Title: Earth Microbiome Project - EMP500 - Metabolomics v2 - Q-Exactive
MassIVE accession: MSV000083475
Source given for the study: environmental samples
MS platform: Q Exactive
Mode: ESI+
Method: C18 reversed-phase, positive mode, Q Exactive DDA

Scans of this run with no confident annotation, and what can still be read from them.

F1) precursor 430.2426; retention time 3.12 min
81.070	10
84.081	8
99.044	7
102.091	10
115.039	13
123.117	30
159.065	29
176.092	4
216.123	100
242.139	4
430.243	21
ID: Likely COC(=O)CCC(=O)OCCN1C(C)(C)CC(OC(=O)CCC(=O)OC)CC1(C)C (C21H35NO8, [M+H]+). Class: Carboxylic acids and derivatives.
Peaks: 430.243: C21H36NO8+ (precursor); 216.123: C10H18NO4+; 176.092: C7H14NO4+; 159.065: C7H11O4+; 115.039: C5H7O3+; 102.091: C5H12NO+; 99.044: C5H7O2+; 84.081: C5H10N+ tetrahydropyridinium (piperidine type); 81.070: C6H9+
Possible structures for C21H35NO8 [M+H]+ (probability): COC(=O)CCC(=O)OCCN1C(C)(C)CC(OC(=O)CCC(=O)OC)CC1(C)C: 78%; other: 22%

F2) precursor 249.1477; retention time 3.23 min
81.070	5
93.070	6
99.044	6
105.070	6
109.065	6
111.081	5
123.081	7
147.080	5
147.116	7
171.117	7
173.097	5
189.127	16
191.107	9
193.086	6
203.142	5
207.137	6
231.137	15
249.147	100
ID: Mass differences fit H2O to 231.137, C2H2O to 207.137, C4H8 to 193.086, C2H4O2 to 189.127. By mass alone: 171.117 C13H15+, 123.081 C8H11O+, 111.081 C7H11O+, 109.065 C7H9O+, 105.070 C8H9+, 99.044 C5H7O2+, 93.070 C7H9+, 81.070 C6H9+. Formula: undetermined. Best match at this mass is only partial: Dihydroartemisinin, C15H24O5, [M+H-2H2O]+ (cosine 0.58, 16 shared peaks).

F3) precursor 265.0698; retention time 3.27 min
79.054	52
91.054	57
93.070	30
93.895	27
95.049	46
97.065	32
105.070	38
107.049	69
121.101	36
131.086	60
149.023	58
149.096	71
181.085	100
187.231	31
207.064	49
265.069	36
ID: Ion formula C12H10N4NaO2+; adduct and structure open. Another ion of the same compound would help confirm this.

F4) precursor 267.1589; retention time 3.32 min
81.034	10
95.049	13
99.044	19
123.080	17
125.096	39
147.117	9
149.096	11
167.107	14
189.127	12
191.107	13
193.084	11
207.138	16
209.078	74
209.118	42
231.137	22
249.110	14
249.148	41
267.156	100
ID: Mass differences fit H2O to 249.148, 2 H2O to 231.137, C2H4O2 to 207.138. By mass alone: 167.107 C10H15O2+, 149.096 C10H13O+, 125.096 C8H13O+, 123.080 C8H11O+, 99.044 C5H7O2+, 95.049 C6H7O+, 81.034 C5H5O+. Formula: undetermined. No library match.

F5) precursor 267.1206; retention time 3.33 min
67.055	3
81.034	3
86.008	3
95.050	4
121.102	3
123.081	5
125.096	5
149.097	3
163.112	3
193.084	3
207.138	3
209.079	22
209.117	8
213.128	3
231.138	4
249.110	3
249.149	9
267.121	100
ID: Tentative composition C12H20NaO5+. A better scan would help confirm this.
Peaks: 267.121: C12H20NaO5+ (precursor); 249.110: C12H18NaO4+ (H2O lost); 209.117: C12H17O3+ (H3NaO2 lost); 209.079: C9H14NaO4+ (C3H6O lost); 193.084: C9H14NaO3+ (C3H6O2 lost); 163.112: C11H15O+; 149.097: C10H13O+; 125.096: C8H13O+; 123.081: C8H11O+; 95.050: C6H7O+; 81.034: C5H5O+; 67.055: C5H7+

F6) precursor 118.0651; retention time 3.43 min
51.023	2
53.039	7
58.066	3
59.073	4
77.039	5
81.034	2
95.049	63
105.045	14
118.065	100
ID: Tentative composition C8H8N+.

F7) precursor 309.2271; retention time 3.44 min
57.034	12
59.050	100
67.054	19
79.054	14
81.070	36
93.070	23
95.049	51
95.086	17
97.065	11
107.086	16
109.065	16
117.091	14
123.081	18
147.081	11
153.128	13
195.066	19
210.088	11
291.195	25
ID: Tentative composition C15H33O6+.
Peaks: 153.128: C10H17O+; 147.081: C10H11O+; 123.081: C8H11O+; 117.091: C6H13O2+; 109.065: C7H9O+; 107.086: C8H11+; 97.065: C6H9O+; 95.086: C7H11+; 95.049: C6H7O+; 93.070: C7H9+; 81.070: C6H9+; 79.054: C6H7+; 67.054: C5H7+; 59.050: C3H7O+; 57.034: C3H5O+

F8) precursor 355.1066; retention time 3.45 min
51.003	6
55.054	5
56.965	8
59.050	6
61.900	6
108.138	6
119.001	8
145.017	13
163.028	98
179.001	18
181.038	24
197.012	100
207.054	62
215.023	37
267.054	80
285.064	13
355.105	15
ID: Reads as metal adduct ion.

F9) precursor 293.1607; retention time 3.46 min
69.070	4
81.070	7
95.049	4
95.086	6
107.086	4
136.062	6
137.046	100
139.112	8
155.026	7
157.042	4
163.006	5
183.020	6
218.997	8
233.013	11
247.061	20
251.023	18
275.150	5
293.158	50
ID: Tentative formulas, best first: C14H21N4O3+ (48% of fragment height). The first would be C14H20N4O3 as [M+H]+. If C14H21N4O3+: assigned ions: 275.150 C14H19N4O2+, 139.112 C9H15O+, 137.046 C5H5N4O+, 95.086 C7H11+, 81.070 C6H9+, 69.070 C5H9+. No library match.

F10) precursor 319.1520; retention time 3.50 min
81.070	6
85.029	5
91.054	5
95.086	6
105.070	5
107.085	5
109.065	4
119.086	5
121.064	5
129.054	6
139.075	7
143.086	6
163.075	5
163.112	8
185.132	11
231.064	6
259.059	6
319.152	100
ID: Tentative composition C16H24NaO5+. Another ion of the same compound would help confirm this.
Peaks: 319.152: C16H24NaO5+ (precursor); 185.132: C14H17+; 163.112: C11H15O+; 163.075: C10H11O2+; 143.086: C11H11+; 139.075: C8H11O2+; 129.054: C6H9O3+; 121.064: C8H9O+; 119.086: C9H11+; 109.065: C7H9O+; 107.085: C8H11+; 105.070: C8H9+; 95.086: C7H11+; 91.054: C7H7+; 85.029: C4H5O2+; 81.070: C6H9+

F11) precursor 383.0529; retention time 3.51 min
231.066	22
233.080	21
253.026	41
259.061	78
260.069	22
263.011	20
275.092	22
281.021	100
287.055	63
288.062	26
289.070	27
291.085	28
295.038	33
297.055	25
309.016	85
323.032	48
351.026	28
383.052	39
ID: C17H16ClO8+; most likely C17H15ClO8 as [M+H]+. No structure assigned.
Peaks: 383.052: C17H16ClO8+ (precursor); 351.026: C16H12ClO7+ (CH4O lost); 323.032: C15H12ClO6+ (C2H4O2 lost); 309.016: C14H10ClO6+ (C3H6O2 lost); 295.038: C14H12ClO5+ (C3H4O3 lost); 291.085: C15H15O6+ (C2HClO2 lost); 289.070: C15H13O6+ (C2H3ClO2 lost); 288.062: C15H12O6+•; 287.055: C15H11O6+ (C2H5ClO2 lost); 281.021: C13H10ClO5+; 275.092: C15H15O5+; 263.011: C13H8ClO4+; 259.061: C14H11O5+; 253.026: C12H10ClO4+; 233.080: C13H13O4+; 231.066: C13H11O4+

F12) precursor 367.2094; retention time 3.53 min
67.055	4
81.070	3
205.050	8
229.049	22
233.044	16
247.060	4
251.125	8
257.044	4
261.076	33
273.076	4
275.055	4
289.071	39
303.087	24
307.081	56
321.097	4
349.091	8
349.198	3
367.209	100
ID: Ion formula C18H32NaO6+; adduct and structure open. A better scan would help confirm this. Much of the strong signal is not assigned to this ion.

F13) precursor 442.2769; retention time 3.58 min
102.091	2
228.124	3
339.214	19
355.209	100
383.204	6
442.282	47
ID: Tentative formulas, best first: C27H40NO2S+ (70% of fragment height). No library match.

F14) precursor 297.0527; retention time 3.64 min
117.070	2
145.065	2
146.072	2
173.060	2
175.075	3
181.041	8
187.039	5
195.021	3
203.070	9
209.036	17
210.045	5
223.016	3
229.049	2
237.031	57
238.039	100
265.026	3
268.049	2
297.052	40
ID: C14H14ClO5+; most likely C14H13ClO5 as [M+H]+. No structure assigned.
Peaks: 297.052: C14H14ClO5+ (precursor); 238.039: C12H11ClO3+•; 237.031: C12H10ClO3+ (C2H4O2 lost); 209.036: C11H10ClO2+ (C3H4O3 lost); 203.070: C12H11O3+ (C2H3ClO2 lost); 187.039: C11H7O3+; 181.041: C10H10ClO+

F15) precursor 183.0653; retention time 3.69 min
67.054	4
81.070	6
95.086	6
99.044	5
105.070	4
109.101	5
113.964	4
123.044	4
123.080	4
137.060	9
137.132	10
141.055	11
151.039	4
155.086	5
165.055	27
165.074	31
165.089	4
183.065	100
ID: Ion formula C9H11O4+; adduct and structure open. Class: Organooxygen compounds.
Peaks: 183.065: C9H11O4+ (precursor); 165.055: C9H9O3+ (H2O lost); 151.039: C8H7O3+ (CH4O lost); 141.055: C7H9O3+ (C2H2O lost); 137.060: C8H9O2+ (CH2O2 lost); 123.044: C7H7O2+ (C2H4O2 lost); 105.070: C8H9+ (CH2O4 lost); 99.044: C5H7O2+ (C4H4O2 lost); 95.086: C7H11+ (C2O4 lost); 81.070: C6H9+; 67.054: C5H7+

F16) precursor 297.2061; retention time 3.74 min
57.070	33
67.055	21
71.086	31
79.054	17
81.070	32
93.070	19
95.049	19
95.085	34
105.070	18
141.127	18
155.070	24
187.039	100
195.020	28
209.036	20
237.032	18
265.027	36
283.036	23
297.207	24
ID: Tentative composition C17H29O4+.
Peaks: 297.207: C17H29O4+ (precursor); 155.070: C8H11O3+; 141.127: C9H17O+; 105.070: C8H9+; 95.085: C7H11+; 95.049: C6H7O+; 93.070: C7H9+; 81.070: C6H9+; 79.054: C6H7+; 71.086: C5H11+; 67.055: C5H7+; 57.070: C4H9+

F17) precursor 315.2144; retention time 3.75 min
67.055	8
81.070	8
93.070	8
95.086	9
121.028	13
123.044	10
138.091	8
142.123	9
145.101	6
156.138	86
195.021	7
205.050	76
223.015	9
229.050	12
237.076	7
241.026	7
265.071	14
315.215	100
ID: By mass alone: 156.138 C9H18NO+, 138.091 C8H12NO+, 95.086 C7H11+, 93.070 C7H9+, 81.070 C6H9+, 67.055 C5H7+. Formula: undetermined. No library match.

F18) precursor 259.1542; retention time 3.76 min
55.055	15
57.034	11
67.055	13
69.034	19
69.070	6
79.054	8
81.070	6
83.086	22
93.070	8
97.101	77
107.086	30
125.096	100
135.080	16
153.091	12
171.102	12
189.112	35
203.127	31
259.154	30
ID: C13H23O5+; most likely C13H22O5 as [M+H]+. No structure assigned. Class: Fatty Acyls.
Peaks: 259.154: C13H23O5+ (precursor); 203.127: C10H19O4+ (C3H4O lost); 189.112: C9H17O4+ (C4H6O lost); 171.102: C9H15O3+ (C4H8O2 lost); 153.091: C9H13O2+; 135.080: C9H11O+; 125.096: C8H13O+; 107.086: C8H11+; 97.101: C7H13+; 93.070: C7H9+; 83.086: C6H11+; 81.070: C6H9+; 79.054: C6H7+; 69.070: C5H9+; 69.034: C4H5O+; 67.055: C5H7+; 57.034: C3H5O+; 55.055: C4H7+
Possible structures for C13H22O5 [M+H]+ (probability): COC(=O)CCCCCCCC(=O)OCC1CO1 (in silico): 5%; 9-[(3-methyloxiran-2-yl)methoxy]-9-oxononanoic acid, CC1OC1COC(=O)CCCCCCCC(=O)O: 4%; 10-(oxiran-2-ylmethoxy)-10-oxodecanoic acid, O=C(O)CCCCCCCCC(=O)OCC1CO1: 3%; other: 88%

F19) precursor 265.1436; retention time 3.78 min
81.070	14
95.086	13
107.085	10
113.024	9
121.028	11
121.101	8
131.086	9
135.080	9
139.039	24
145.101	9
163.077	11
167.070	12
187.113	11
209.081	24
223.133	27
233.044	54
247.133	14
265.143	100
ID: Ion formula C15H21O4+; adduct and structure open.
Peaks: 265.143: C15H21O4+ (precursor); 247.133: C15H19O3+ (H2O lost); 223.133: C13H19O3+ (C2H2O lost); 209.081: C11H13O4+ (C4H8 lost); 187.113: C13H15O+ (C2H6O3 lost); 167.070: C9H11O3+ (C6H10O lost); 139.039: C7H7O3+; 135.080: C9H11O+; 121.028: C7H5O2+; 113.024: C5H5O3+; 107.085: C8H11+; 95.086: C7H11+; 81.070: C6H9+

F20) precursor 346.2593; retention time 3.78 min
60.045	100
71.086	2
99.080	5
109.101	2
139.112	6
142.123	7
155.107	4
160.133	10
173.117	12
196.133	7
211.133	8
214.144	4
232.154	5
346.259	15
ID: C18H36NO5+; most likely C18H35NO5 as [M+H]+. No structure assigned. A better scan would help confirm this.
Peaks: 346.259: C18H36NO5+ (precursor); 232.154: C11H22NO4+; 173.117: C9H17O3+; 160.133: C8H18NO2+; 155.107: C9H15O2+; 142.123: C8H16NO+; 139.112: C9H15O+; 99.080: C6H11O+; 60.045: C2H6NO+
Possible structures for C18H35NO5 [M+H]+ (probability): Broussonetine D, O=C(CCCCO)CCCCCCCCC1NC(CO)C(O)C1O: 6%; Broussonetine C, O=C(CCCO)CCCCCCCCCC1NC(CO)C(O)C1O: 5%; other: 89%

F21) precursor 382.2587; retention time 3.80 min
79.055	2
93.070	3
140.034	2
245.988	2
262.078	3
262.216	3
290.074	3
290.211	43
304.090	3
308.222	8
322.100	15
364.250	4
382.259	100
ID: C21H36NO5+; most likely C21H35NO5 as [M+H]+. No structure assigned.
Peaks: 382.259: C21H36NO5+ (precursor); 308.222: C18H30NO3+ (C3H6O2 lost); 290.211: C18H28NO2+ (C3H8O3 lost); 262.216: C17H28NO+; 140.034: C6H6NO3+; 93.070: C7H9+; 79.055: C6H7+

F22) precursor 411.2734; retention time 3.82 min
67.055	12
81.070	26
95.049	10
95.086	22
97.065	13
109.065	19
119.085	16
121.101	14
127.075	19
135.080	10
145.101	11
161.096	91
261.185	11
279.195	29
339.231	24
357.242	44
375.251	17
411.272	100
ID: Mass differences fit 2 H2O to 375.251, 3 H2O to 357.242. Tentative formulas, best first: C23H39O6+ (95% of fragment height). If C23H39O6+: peaks explained: 357.242 C23H33O3+, 339.231 C23H31O2+, 279.195 C17H27O3+, 261.185 C17H25O2+, 161.096 C11H13O+, 135.080 C9H11O+, 127.075 C7H11O2+, 119.085 C9H11+, 109.065 C7H9O+, 97.065 C6H9O+, 95.086 C7H11+, 95.049 C6H7O+, 81.070 C6H9+, 67.055 C5H7+. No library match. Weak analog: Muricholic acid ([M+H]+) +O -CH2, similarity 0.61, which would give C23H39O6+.

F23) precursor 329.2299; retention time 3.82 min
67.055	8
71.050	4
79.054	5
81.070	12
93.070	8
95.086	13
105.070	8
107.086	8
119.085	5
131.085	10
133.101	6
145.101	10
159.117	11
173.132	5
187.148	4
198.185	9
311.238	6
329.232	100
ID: By mass alone: 173.132 C13H17+, 159.117 C12H15+, 119.085 C9H11+, 107.086 C8H11+, 105.070 C8H9+, 95.086 C7H11+, 93.070 C7H9+, 81.070 C6H9+, 79.054 C6H7+, 71.050 C4H7O+, 67.055 C5H7+. Formula: undetermined. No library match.

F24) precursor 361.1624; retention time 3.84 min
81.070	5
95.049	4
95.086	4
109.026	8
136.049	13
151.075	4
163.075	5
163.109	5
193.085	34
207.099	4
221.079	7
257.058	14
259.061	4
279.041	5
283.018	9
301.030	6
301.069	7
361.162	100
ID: Tentative composition C18H26NaO6+.
Peaks: 361.162: C18H26NaO6+ (precursor); 221.079: C10H14NaO4+; 207.099: C10H16NaO3+; 193.085: C11H13O3+; 163.109: C9H16NaO+; 163.075: C10H11O2+; 151.075: C9H11O2+; 109.026: C4H6NaO2+; 95.086: C7H11+; 95.049: C6H7O+; 81.070: C6H9+

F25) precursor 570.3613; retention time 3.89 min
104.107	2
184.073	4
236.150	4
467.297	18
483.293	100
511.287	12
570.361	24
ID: C28H53NNaO9+; most likely C28H53NO9 as [M+Na]+. No structure assigned. Another ion of the same compound would help confirm this.
Peaks: 570.361: C28H53NNaO9+ (precursor); 511.287: C25H44NaO9+ (C3H9N lost); 483.293: C24H44NaO8+ (C4H9NO lost); 467.297: C24H44NaO7+
